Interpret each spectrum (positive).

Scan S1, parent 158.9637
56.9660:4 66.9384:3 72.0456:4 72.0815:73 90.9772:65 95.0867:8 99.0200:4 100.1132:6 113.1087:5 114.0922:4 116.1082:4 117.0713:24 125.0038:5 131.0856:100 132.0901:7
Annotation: Not annotated. Retention 392 s.

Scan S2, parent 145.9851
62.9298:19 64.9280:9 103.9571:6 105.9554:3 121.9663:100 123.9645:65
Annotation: Reads as inorganic or metal-containing ion. Retention 391 s.

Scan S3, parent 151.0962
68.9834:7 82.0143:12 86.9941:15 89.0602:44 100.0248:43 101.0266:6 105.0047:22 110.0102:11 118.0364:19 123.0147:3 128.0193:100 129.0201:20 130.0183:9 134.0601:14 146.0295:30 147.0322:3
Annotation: Ion formula C6H15O4+; adduct and structure open. Much of the strong signal is not assigned to this ion. Retention 393 s.

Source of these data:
Species named by the depositors: Law enforcement seizures, Powder
Preparation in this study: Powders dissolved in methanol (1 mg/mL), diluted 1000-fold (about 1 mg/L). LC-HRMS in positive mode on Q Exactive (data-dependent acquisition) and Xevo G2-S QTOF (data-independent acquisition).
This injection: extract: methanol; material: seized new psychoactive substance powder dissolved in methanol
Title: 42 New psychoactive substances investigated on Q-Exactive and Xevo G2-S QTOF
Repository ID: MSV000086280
